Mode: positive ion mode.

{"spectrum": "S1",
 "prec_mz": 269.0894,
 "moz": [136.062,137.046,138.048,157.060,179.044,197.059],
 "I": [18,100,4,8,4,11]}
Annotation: Likely Inosine, O=c1nc[nH]c2c1ncn2C1OC(CO)C(O)C1O (C10H12N4O5, [M+H]+). Likely class: Purine nucleosides. Retention time: 46 s.
Annotated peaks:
  137.046 C5H5N4O+ (loss of C5H8O4)
Ranked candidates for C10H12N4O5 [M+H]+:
  0.89 Inosine, O=c1nc[nH]c2c1ncn2C1OC(CO)C(O)C1O
  0.11 other

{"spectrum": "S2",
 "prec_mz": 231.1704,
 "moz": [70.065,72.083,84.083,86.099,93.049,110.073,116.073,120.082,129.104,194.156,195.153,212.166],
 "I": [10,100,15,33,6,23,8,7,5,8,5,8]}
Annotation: Tentative composition C11H23N2O3+. This scan alone may not settle the call. Much of the strong signal is not assigned to this ion. Retention time: 204 s.

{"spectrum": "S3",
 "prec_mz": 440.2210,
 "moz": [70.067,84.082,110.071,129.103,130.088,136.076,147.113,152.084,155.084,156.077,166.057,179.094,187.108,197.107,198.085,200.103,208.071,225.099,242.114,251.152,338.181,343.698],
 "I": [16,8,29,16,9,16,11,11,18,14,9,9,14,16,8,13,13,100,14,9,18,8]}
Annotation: By mass alone: 147.113 C6H15N2O2+. Retention time: 215 s.

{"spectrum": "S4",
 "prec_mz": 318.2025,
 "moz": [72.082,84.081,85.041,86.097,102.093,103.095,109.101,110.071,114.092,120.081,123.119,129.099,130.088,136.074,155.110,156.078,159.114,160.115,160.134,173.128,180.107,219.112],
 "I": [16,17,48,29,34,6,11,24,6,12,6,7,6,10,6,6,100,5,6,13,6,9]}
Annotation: Tentative composition C14H28N3O5+. The call may need more than this one scan. Retention time: 221 s.
Annotated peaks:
  173.128 C8H17N2O2+ (loss of C6H11NO3)
  160.134 C8H18NO2+ (loss of C6H10N2O3)
  159.114 C7H15N2O2+ (loss of C7H13NO3)
  156.078 C6H10N3O2+ (loss of C8H18O3)
  120.081 C8H10N+ (loss of C6H18N2O5)
  114.092 C6H12NO+
  110.071 C5H8N3+
  109.101 C8H13+
  102.093 C5H12NO+
  86.097 C5H12N+
  85.041 C3H5N2O+
  84.081 C5H10N+
  72.082 C4H10N+

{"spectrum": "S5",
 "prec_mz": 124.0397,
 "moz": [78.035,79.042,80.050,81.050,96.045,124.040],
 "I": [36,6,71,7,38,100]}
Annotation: Likely nicotinic acid, O=C(O)c1cccnc1 (C6H5NO2, [M+H]+). Likely class: Pyridines and derivatives. Retention time: 21 s.
Annotated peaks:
  124.040 precursor
  96.045 C5H6NO+ (loss of CO)
  80.050 C5H6N+ (loss of CO2)
Ranked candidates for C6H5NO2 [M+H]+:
  0.89 nicotinic acid, O=C(O)c1cccnc1
  0.11 other

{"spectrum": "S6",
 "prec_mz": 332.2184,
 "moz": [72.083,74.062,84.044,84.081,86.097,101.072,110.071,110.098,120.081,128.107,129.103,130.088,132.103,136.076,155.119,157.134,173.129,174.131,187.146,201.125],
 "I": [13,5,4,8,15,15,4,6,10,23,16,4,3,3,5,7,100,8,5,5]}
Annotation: C15H30N3O5+; most likely C15H29N3O5 as [M+H]+. No structure assigned. Likely class: Carboxylic acids and derivatives. Retention time: 221 s.
Annotated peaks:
  201.125 C9H17N2O3+ (loss of C6H13NO2)
  173.129 C8H17N2O2+ (loss of C7H13NO3)
  157.134 C8H17N2O+ (loss of C7H13NO4)
  155.119 C8H15N2O+ (loss of C7H15NO4)
  129.103 C6H13N2O+
  128.107 C7H14NO+
  120.081 C8H10N+
  110.071 C5H8N3+
  101.072 C4H9N2O+
  86.097 C5H12N+
  84.081 C5H10N+
Ranked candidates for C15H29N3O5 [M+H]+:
  0.19 Thr-Val-Ile, CCC(C)C(NC(=O)C(NC(=O)C(N)C(C)O)C(C)C)C(=O)O
  0.17 Thr-Val-Leu, CC(C)CC(NC(=O)C(NC(=O)C(N)C(C)O)C(C)C)C(=O)O
  0.64 other

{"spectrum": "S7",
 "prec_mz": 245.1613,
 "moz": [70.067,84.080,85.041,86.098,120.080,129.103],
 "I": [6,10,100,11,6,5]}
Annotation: Tentative composition C10H21N4O3+. The call may need more than this one scan. Retention time: 219 s.

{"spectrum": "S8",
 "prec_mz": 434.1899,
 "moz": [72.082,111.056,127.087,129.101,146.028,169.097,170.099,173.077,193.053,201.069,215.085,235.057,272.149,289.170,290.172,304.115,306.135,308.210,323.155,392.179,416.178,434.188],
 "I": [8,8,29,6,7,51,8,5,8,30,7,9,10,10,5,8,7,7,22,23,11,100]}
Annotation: C17H32N5O4S2+; most likely C17H31N5O4S2 as [M+H]+. No structure assigned. This scan alone may not settle the call. Retention time: 112 s.
Annotated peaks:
  434.188 precursor
  416.178 C17H30N5O3S2+ (loss of H2O)
  392.179 C15H30N5O3S2+ (loss of C2H2O)
  323.155 C15H23N4O2S+ (loss of C2H9NO2S)
  308.210 C15H26N5O2+ (loss of C2H6O2S2)
  304.115 C12H22N3O2S2+ (loss of C5H10N2O2)
  290.172 C13H28N3S2+ (loss of C4H4N2O4)
  289.170 C12H25N4O2S+ (loss of C5H7NO2S)
  272.149 C11H20N4O4+•
  235.057 C8H15N2O2S2+ (loss of C9H17N3O2)
  169.097 C8H13N2O2+
  146.028 C5H8NO2S+
  127.087 C6H11N2O+
  111.056 C5H7N2O+

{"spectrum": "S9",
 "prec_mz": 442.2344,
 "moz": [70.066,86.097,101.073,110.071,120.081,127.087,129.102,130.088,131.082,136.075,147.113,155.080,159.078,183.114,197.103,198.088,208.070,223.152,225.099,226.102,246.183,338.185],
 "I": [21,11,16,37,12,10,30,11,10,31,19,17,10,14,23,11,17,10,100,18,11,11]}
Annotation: By mass alone: 147.113 C6H15N2O2+, 130.088 C6H12NO2+, 120.081 C8H10N+, 110.071 C5H8N3+, 86.097 C5H12N+. Possible markers: 110.071 (histidine immonium). Retention time: 216 s.

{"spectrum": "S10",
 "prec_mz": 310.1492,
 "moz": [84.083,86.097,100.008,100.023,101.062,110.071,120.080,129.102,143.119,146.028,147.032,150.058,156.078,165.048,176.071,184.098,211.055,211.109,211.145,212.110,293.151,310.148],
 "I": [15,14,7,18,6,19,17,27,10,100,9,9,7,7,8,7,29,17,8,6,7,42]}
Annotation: Tentative composition C16H24NO3S+. This scan alone may not settle the call. Retention time: 220 s.
Annotated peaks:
  310.148 precursor
  184.098 C9H14NO3+ (loss of C7H10S)
  176.071 C10H10NO2+ (loss of C6H14OS)
  150.058 C5H12NO2S+ (loss of C11H12O)
  146.028 C5H8NO2S+ (loss of C11H16O)
  120.080 C8H10N+ (loss of C8H14O3S)
  86.097 C5H12N+
Ranked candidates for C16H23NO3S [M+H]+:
  0.21 CCC(C)(C)c1ccc(OCC2NC(C(=O)O)CS2)cc1
  0.04 Cc1ccc(C(C)(C)C)c(OCC2NC(C(=O)O)CS2)c1
  0.75 other

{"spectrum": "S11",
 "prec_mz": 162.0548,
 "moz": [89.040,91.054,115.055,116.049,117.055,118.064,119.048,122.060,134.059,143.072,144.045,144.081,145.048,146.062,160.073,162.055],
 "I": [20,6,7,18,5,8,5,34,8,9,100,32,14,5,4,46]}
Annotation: C9H8NO2+; most likely C9H7NO2 as [M+H]+. No structure assigned. This scan alone may not settle the call. Retention time: 201 s.
Annotated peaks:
  162.055 precursor
  144.045 C9H6NO+ (loss of H2O)
  116.049 C8H6N+ (loss of CH2O2)
  91.054 C7H7+ (loss of C2HNO2)
Ranked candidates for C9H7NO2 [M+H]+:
  0.07 2,8-Quinolinediol, O=c1ccc2cccc(O)c2[nH]1
  0.07 quinoline-2,6-diol, Oc1ccc2nc(O)ccc2c1
  0.05 2,4-Quinolinediol, Oc1cc(O)c2ccccc2n1
  0.05 1,5-isoquinolinediol, O=c1[nH]ccc2c(O)cccc12
  0.03 7-hydroxy-1H-quinolin-2-one, O=c1ccc2ccc(O)cc2[nH]1
  0.73 other

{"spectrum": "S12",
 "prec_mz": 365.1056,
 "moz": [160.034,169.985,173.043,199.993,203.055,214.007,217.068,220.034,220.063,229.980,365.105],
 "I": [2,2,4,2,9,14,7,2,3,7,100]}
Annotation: C12H22NaO11+; most likely C12H22O11 as [M+Na]+. No structure assigned. This scan alone may not settle the call. Retention time: 18 s.
Annotated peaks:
  365.105 precursor
  217.068 C7H14NaO6+ (loss of C5H8O5)
  203.055 C8H11O6+ (loss of C4H11NaO5)
  173.043 C5H10NaO5+ (loss of C7H12O6)

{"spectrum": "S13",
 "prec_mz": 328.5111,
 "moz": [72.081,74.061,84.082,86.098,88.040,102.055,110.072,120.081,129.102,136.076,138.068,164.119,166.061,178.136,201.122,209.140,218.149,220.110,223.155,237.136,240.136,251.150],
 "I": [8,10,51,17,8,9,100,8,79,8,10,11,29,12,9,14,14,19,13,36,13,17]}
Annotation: By mass alone: 120.081 C8H10N+, 102.055 C4H8NO2+, 88.040 C3H6NO2+, 86.098 C5H12N+, 84.082 C5H10N+, 74.061 C3H8NO+, 72.081 C4H10N+. Possible markers: 86.098 (leucine or isoleucine immonium), 84.082 (lysine or pipecolate immonium). Retention time: 209 s.

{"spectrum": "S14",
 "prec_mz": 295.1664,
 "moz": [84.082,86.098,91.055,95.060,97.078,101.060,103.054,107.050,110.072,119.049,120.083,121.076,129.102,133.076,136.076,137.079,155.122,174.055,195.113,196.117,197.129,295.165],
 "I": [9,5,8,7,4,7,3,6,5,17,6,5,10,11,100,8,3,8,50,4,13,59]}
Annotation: [M+H]+ of C15H22N2O4; probably H-Tyr-Leu-OH, CC(C)CC(NC(=O)C(N)Cc1ccc(O)cc1)C(=O)O or a near isomer. Retention time: 216 s.
Annotated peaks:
  295.165 precursor
  197.129 C10H17N2O2+ (loss of C5H6O2)
  195.113 C10H15N2O2+ (loss of C5H8O2)
  136.076 C8H10NO+ (loss of C7H13NO3)
  133.076 C8H9N2+ (loss of C7H14O4)
  129.102 C6H13N2O+ (loss of C9H10O3)
  121.076 C7H9N2+ (loss of C8H14O4)
  119.049 C8H7O+ (loss of C7H16N2O3)
  107.050 C7H7O+ (loss of C8H16N2O3)
  101.060 C5H9O2+ (loss of C10H14N2O2)
  95.060 C5H7N2+
  91.055 C7H7+
Ranked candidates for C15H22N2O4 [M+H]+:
  0.15 H-Tyr-Ile-OH, CCC(C)C(NC(=O)C(N)Cc1ccc(O)cc1)C(=O)O
  0.09 H-Tyr-Leu-OH, CC(C)CC(NC(=O)C(N)Cc1ccc(O)cc1)C(=O)O
  0.76 other

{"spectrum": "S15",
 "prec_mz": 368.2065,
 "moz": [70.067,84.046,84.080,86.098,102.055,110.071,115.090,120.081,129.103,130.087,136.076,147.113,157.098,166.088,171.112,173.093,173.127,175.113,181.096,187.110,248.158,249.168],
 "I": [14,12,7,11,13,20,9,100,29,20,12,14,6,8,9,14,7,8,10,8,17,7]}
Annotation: By mass alone: 130.087 C6H12NO2+, 120.081 C8H10N+, 110.071 C5H8N3+, 102.055 C4H8NO2+, 86.098 C5H12N+, 84.080 C5H10N+, 84.046 C4H6NO+. Possible markers: 120.081 (phenylalanine immonium), 110.071 (histidine immonium). Retention time: 214 s.

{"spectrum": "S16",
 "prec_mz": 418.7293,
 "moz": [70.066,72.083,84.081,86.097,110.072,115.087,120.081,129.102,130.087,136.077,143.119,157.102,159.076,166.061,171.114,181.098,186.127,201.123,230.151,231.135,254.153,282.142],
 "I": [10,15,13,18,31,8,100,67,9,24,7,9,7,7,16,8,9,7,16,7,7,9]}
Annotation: By mass alone: 159.076 C6H11N2O3+, 157.102 C12H13+, 143.119 C7H15N2O+, 136.077 C8H10NO+, 130.087 C6H12NO2+, 120.081 C8H10N+, 115.087 C5H11N2O+, 86.097 C5H12N+, 84.081 C5H10N+, 70.066 C4H8N+. Possible markers: 136.077 (tyrosine immonium), 120.081 (phenylalanine immonium), 86.097 (leucine or isoleucine immonium). Retention time: 217 s.

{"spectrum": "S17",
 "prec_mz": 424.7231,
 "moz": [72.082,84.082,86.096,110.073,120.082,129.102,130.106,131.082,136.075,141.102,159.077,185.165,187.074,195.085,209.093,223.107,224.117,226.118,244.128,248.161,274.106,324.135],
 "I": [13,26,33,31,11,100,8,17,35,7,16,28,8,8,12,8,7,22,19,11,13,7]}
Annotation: By mass alone: 159.077 C6H11N2O3+, 120.082 C8H10N+, 86.096 C5H12N+, 84.082 C5H10N+. Possible markers: 86.096 (leucine or isoleucine immonium), 84.082 (lysine or pipecolate immonium). Retention time: 203 s.

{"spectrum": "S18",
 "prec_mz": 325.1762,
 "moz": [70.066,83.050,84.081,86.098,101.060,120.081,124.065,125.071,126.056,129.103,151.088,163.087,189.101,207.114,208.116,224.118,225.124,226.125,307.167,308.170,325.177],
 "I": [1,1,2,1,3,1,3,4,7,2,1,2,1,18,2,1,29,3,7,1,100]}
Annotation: Tentative composition C16H25N2O5+. This scan alone may not settle the call. Retention time: 224 s.
Annotated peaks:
  325.177 precursor
  307.167 C16H23N2O4+ (loss of H2O)
  225.124 C11H17N2O3+ (loss of C5H8O2)
  207.114 C11H15N2O2+ (loss of C5H10O3)
  163.087 C9H11N2O+ (loss of C7H14O4)
  129.103 C6H13N2O+ (loss of C10H12O4)
  126.056 C6H8NO2+ (loss of C10H17NO3)
  125.071 C6H9N2O+
  101.060 C5H9O2+
  84.081 C5H10N+

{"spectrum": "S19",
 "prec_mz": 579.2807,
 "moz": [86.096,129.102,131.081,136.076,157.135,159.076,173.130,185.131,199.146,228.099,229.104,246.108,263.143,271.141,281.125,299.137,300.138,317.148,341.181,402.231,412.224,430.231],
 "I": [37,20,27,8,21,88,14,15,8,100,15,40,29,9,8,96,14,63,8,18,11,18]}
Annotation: Tentative composition C23H43N6O9S+. Retention time: 226 s.
Annotated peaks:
  412.224 C15H34N5O6S+ (loss of C8H9NO3)
  299.137 C12H19N4O5+
  271.141 C11H19N4O4+
  228.099 C9H14N3O4+
  199.146 C10H19N2O2+
  173.130 C8H17N2O2+
  159.076 C6H11N2O3+
  157.135 C8H17N2O+
  136.076 C8H10NO+
  131.081 C5H11N2O2+
  129.102 C6H13N2O+
  86.096 C5H12N+

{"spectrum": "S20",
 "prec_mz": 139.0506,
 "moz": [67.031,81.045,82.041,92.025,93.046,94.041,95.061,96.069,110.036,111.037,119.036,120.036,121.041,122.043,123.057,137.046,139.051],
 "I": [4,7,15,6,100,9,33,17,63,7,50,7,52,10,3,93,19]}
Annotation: Likely Urocanic acid, O=C(O)C=Cc1cnc[nH]1 (C6H6N2O2, [M+H]+). Retention time: 23 s.

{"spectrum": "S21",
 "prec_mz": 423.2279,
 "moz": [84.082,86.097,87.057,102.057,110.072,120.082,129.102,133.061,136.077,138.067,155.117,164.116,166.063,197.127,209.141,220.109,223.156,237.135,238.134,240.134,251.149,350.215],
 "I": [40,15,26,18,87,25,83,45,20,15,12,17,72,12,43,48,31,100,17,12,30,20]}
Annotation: By mass alone: 120.082 C8H10N+, 86.097 C5H12N+, 84.082 C5H10N+. Possible markers: 120.082 (phenylalanine immonium), 86.097 (leucine or isoleucine immonium), 84.082 (lysine or pipecolate immonium). Retention time: 216 s.

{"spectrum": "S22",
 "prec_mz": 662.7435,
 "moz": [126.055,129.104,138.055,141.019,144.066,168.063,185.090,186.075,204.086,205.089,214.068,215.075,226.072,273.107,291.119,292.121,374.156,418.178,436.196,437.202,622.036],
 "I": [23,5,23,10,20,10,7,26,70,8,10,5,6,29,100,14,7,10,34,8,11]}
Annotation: By mass alone: 144.066 C6H10NO3+, 141.019 C6H5O4+, 129.104 C6H13N2O+. Retention time: 194 s.

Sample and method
Sample origin: Rattus norvegicus
MS platform: impact
Preparation in this study: Cecal contents weighed and extracted with added solvent in deep-well plate; C18 reversed-phase UHPLC, Bruker maXis Impact, positive mode LC-MS/MS.
Material: cecal content
Method: C18 reversed-phase UHPLC, positive mode, Bruker maXis Impact
Tags: GNPS, Metabolomics
